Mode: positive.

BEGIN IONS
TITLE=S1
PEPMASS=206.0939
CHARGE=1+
188.0837 100 C9H15ClNO+ (loss of H2O)
206.0942 50 precursor
171.0571 24 C9H12ClO+ (loss of H2O + NH3)
135.0806 7
107.0856 6 C8H11+ (loss of CH6ClNO2)
170.0727 4
178.0500 3
189.0682 3
153.0916 3
93.0700 2
55.0183 2
197.8997 2
117.0696 2
71.9350 1
70.9588 1
END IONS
Ion formula probably C9H17ClNO2+. Elutes at 72 s.

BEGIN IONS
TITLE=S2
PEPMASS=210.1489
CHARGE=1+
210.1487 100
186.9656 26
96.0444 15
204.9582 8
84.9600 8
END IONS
Ion C12H20NO2+, likely [M+H]+ of C12H19NO2; structure open. Elutes at 84 s.

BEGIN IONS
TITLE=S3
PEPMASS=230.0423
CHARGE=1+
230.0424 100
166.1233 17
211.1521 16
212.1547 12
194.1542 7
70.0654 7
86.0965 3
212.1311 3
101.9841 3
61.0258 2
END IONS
Low-mass fragments fit 70.0654 C4H8N+. Elutes at 91 s.

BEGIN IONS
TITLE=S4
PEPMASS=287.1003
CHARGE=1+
287.1003 100 precursor
270.0744 21 C13H13NNaO4+ (loss of NH3)
123.0527 16 C4H8N2NaO+ (loss of C9H8O3)
282.0279 6
86.0965 6 C5H12N+
144.1023 6 C7H14NO2+ (loss of C6H2NNaO2)
167.0293 6
96.0952 5
179.2292 5
128.8706 5
113.8572 5
END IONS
Ion formula probably C13H16N2NaO4+. Elutes at 103 s.

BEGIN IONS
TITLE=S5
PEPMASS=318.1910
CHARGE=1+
300.1807 100 C15H26NO5+ (loss of H2O)
159.1129 53
318.1912 35 precursor
173.1285 32
154.1227 21 C9H16NO+ (loss of C6H12O5)
264.1594 20 C15H22NO3+ (loss of 3 H2O)
282.1701 20 C15H24NO4+ (loss of 2 H2O)
86.0965 17 C5H12N+
111.0441 16 C6H7O2+
246.1483 13 C15H20NO2+ (loss of H8O4)
187.1079 13
166.1227 12 C10H16NO+ (loss of C5H12O5)
72.0811 11 C4H10N+
196.1332 11 C11H18NO2+ (loss of C4H10O4)
201.1234 8
87.0555 6
120.0807 6 C8H10N+ (loss of C7H18O6)
60.0449 4 C2H6NO+
132.1021 3
95.0857 3
172.1334 3
114.0913 3
137.0956 3
95.0492 2
119.0853 2
138.1282 2
231.1697 2
109.1004 2
208.1329 2
224.9406 1
69.0340 1
218.1543 1
128.1070 1
121.0845 1
180.1388 1
62.0428 1
END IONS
Ion C15H28NO6+, likely [M+H]+ of C15H27NO6; structure open. This scan alone may not settle the call. Elutes at 118 s.

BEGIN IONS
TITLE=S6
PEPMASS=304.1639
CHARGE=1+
159.0917 100 C10H11N2+ (loss of C6H11NO3)
287.1389 64 C16H19N2O3+ (loss of NH3)
144.0807 41 C10H10N+ (loss of C6H12N2O3)
132.0808 31 C9H10N+ (loss of C7H12N2O3)
170.0602 26 C11H8NO+ (loss of C5H14N2O2)
72.0811 25 C4H10N+
286.1659 21
130.0649 17 C9H8N+ (loss of C7H14N2O3)
166.1225 10 C10H16NO+ (loss of C6H6N2O2)
259.1441 9 C15H19N2O2+ (loss of CH3NO)
188.0707 9 C11H10NO2+ (loss of C5H12N2O)
250.1441 8 C14H20NO3+ (loss of C2H2N2)
70.0655 7 C4H8N+
116.0707 7 C5H10NO2+ (loss of C11H12N2O)
86.0965 7 C5H12N+
154.1227 6 C9H16NO+ (loss of C7H6N2O2)
205.0985 6
268.1549 5
120.0807 5 C8H10N+ (loss of C8H12N2O3)
98.0602 5 C5H8NO+
110.0710 3
129.1022 3
157.1089 3
220.1333 3
97.0285 3
241.1335 3
276.1809 3
172.1325 2
208.1338 2
301.9234 2
68.9083 2
114.9761 2
60.0271 2
51.0672 2
END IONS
Likely tryptophylvaline, CC(C)C(NC(=O)C(N)Cc1c[nH]c2ccccc12)C(=O)O or a close isomer (C16H21N3O3, [M+H]+). Likely class: Carboxylic acids and derivatives. Elutes at 133 s.
Candidates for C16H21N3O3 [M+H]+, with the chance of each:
tryptophylvaline, CC(C)C(NC(=O)C(N)Cc1c[nH]c2ccccc12)C(=O)O (73%)
something else (27%)

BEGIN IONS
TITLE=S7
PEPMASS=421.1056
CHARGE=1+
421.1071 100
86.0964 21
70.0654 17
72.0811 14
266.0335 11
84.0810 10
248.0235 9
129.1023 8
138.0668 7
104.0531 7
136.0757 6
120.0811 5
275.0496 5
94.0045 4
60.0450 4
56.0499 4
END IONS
Low-mass fragments fit 136.0757 C8H10NO+, 129.1023 C6H13N2O+, 120.0811 C8H10N+, 86.0964 C5H12N+, 84.0810 C5H10N+, 72.0811 C4H10N+, 70.0654 C4H8N+, 60.0450 C2H6NO+, 56.0499 C3H6N+. Formula candidates: C21H18N4O4P+, score 0.12. Elutes at 135 s.

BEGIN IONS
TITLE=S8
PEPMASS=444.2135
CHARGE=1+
136.0757 100 C8H10NO+
129.1021 52 C6H13N2O+
72.0810 42 C4H10N+
235.1445 40 C13H19N2O2+
86.0965 27 C5H12N+
70.0655 19 C4H8N+
84.0809 14 C5H10N+
263.1386 13 C14H19N2O3+ (loss of C9H11NO3)
242.1861 8 C12H24N3O2+
182.0809 6 C9H12NO3+
331.2349 5
147.0762 4
129.9532 4
92.0660 3
70.0687 3
154.9619 3
END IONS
Tentatively Val-Tyr-Tyr, CC(C)C(N)C(=O)NC(Cc1ccc(O)cc1)C(=O)NC(Cc1ccc(O)cc1)C(=O)O or a related isomer (C23H29N3O6, [M+H]+). Likely class: Polypeptides. Elutes at 135 s.
Candidates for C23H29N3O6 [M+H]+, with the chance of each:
Val-Tyr-Tyr, CC(C)C(N)C(=O)NC(Cc1ccc(O)cc1)C(=O)NC(Cc1ccc(O)cc1)C(=O)O (55%)
Tyr-Val-Tyr, CC(C)C(NC(=O)C(N)Cc1ccc(O)cc1)C(=O)NC(Cc1ccc(O)cc1)C(=O)O (4%)
something else (41%)

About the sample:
Organism or sample type: Homo sapiens
Acquired on: Q Exactive
Time: 14 days after diet start
Treatment: Rox diet
Clinical group: rheumatoid arthritis
Material: feces
Study: Pilot Data - Human Rheumatoid arthritis
Keywords: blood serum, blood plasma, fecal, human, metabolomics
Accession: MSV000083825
